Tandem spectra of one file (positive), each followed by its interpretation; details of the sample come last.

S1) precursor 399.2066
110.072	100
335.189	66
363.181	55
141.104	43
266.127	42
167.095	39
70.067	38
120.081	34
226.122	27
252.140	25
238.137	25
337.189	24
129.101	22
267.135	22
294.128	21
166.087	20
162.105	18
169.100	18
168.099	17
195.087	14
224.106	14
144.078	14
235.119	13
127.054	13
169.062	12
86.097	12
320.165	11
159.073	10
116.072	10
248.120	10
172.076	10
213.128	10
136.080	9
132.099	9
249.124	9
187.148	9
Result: Losses from the precursor: CH2O2 + H2O to 335.189. By mass alone: 116.072 C5H10NO2+, 86.097 C5H12N+, 70.067 C4H8N+. Possible markers: 70.067 (proline immonium). Retention time: 172 s.

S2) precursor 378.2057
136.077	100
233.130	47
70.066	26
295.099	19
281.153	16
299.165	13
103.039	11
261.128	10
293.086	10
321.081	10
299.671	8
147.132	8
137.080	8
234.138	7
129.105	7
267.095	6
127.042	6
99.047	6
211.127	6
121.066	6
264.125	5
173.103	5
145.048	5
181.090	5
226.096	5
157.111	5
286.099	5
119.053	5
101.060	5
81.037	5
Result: By mass alone: 103.039 C4H7O3+, 70.066 C4H8N+. Possible markers: 70.066 (proline immonium). Retention time: 149 s.

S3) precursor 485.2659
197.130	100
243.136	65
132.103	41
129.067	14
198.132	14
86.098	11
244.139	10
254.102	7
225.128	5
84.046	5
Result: Best ion formula, uncertain: C22H37N4O8+. Class: Carboxylic acids and derivatives. Retention time: 158 s.

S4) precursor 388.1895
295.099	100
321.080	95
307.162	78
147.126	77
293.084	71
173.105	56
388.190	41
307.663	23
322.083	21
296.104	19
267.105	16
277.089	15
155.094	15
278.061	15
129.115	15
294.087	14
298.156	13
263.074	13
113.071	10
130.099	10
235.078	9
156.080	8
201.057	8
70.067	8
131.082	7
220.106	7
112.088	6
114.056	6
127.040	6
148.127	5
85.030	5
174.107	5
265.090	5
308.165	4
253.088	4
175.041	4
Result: By mass alone: 147.126 C5H15N4O+, 113.071 C5H9N2O+, 70.067 C4H8N+. Retention time: 168 s.

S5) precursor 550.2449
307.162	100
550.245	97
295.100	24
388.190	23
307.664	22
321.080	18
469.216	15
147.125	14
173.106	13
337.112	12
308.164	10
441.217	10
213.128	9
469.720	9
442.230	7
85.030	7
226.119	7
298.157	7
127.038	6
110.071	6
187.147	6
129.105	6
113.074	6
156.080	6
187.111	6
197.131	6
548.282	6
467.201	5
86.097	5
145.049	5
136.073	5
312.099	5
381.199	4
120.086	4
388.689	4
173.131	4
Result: Losses from the precursor: C6H10O5 to 388.190. By mass alone: 147.125 C5H15N4O+, 85.030 C4H5O2+. Retention time: 172 s.

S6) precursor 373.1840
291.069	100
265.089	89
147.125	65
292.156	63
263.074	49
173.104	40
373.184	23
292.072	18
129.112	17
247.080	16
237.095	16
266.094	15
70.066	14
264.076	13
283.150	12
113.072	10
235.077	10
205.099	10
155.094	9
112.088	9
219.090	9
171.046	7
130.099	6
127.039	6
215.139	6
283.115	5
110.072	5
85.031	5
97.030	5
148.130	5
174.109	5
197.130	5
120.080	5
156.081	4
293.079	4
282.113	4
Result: By mass alone: 147.125 C5H15N4O+, 129.112 C5H13N4+, 70.066 C4H8N+. Retention time: 171 s.

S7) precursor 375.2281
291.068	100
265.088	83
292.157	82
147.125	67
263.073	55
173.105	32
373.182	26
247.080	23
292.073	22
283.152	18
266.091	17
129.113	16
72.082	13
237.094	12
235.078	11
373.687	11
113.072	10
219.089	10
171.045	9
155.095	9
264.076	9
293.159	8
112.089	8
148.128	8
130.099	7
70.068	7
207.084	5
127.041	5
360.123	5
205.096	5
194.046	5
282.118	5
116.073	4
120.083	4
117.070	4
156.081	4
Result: By mass alone: 147.125 C5H15N4O+, 113.072 C5H9N2O+, 72.082 C4H10N+. Retention time: 169 s.

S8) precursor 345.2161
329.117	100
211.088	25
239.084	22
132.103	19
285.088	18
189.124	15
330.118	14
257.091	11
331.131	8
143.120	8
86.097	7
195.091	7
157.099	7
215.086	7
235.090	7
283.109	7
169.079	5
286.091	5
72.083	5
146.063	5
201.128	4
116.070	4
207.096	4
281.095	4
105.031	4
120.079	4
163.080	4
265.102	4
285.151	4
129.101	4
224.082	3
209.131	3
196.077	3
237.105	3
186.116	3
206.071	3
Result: By mass alone: 132.103 C6H14NO2+, 86.097 C5H12N+. Retention time: 153 s.

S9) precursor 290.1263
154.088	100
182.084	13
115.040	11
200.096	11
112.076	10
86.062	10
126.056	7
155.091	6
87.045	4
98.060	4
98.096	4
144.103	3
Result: Fragments: 154.088 C8H12NO2+, 126.056 C6H8NO2+, 115.040 C5H7O3+, 112.076 C6H10NO+. Ion C12H20NO7+, likely [M+H]+ of C12H19NO7; structure open. Retention time: 151 s.

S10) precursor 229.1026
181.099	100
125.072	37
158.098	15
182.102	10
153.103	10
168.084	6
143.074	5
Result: Tentatively cyclo(methionylpropyl), CSCCC1NC(=O)C2CCCN2C1=O or a related isomer (C10H16N2O2S, [M+H]+). Retention time: 157 s.
Candidates for C10H16N2O2S [M+H]+, with the chance of each: 0.59 cyclo(methionylpropyl), CSCCC1NC(=O)C2CCCN2C1=O; 0.41 other

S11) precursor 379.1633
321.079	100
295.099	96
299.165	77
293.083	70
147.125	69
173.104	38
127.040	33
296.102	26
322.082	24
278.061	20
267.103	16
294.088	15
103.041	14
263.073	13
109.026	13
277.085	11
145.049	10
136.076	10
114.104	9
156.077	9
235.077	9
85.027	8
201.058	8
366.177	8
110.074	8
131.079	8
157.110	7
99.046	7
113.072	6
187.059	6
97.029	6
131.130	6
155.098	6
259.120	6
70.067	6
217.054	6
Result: Best ion formula, uncertain: C16H27O10+. This ion alone may not settle the call. Some main peaks are unassigned, so the spectrum may be mixed. Retention time: 152 s.

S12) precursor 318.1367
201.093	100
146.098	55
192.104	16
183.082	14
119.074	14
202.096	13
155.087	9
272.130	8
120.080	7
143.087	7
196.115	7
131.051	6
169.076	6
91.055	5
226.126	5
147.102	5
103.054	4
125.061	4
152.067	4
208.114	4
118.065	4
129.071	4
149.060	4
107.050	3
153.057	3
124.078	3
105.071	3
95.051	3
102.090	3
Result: Formula candidates: C14H24NO5S+ (91% of fragment height). By mass alone: 91.055 C7H7+. Retention time: 159 s.

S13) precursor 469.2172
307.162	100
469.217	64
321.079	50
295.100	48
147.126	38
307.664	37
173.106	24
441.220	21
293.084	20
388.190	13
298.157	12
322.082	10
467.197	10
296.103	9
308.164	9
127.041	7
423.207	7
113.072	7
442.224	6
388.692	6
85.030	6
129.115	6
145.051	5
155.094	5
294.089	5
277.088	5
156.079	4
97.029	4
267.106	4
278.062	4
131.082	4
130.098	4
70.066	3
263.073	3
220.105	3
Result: Losses from the precursor: CO to 441.220, C6H10O5 to 307.162. By mass alone: 113.072 C5H9N2O+. Retention time: 173 s.

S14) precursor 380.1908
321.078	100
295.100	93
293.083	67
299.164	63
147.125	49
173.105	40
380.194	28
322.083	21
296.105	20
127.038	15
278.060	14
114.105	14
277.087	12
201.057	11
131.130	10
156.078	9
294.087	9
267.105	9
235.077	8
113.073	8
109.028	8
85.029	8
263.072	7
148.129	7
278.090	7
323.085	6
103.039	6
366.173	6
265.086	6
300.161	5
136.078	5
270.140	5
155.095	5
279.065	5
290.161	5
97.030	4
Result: By mass alone: 147.125 C5H15N4O+, 131.130 C5H15N4+, 85.029 C4H5O2+. Retention time: 154 s.

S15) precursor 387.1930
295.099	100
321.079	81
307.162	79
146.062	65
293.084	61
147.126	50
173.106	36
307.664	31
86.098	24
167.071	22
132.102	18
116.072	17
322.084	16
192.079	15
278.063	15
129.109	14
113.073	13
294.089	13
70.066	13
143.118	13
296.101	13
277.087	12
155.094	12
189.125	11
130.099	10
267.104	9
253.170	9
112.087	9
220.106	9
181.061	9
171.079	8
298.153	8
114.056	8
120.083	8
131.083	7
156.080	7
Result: By mass alone: 116.072 C5H10NO2+, 86.098 C5H12N+, 70.066 C4H8N+. Possible markers: 86.098 (leucine or isoleucine immonium). Retention time: 167 s.

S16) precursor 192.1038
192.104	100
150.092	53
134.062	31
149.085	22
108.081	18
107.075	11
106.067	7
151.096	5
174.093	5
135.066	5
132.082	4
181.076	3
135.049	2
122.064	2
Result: Losses from the precursor: C2H2O to 150.092. By mass alone: 108.081 C7H10N+. Retention time: 167 s.

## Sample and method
Source given for the study: food metagenome
Mass spectrometer: maXis
Sample metadata: method: C18 RP-UHPLC, positive mode, Bruker maXis Impact; extract: ethanol extraction; beverage category: wheat beer; material: berliner weisse beer
Project: GFOP beverage
Keywords: food, beverage
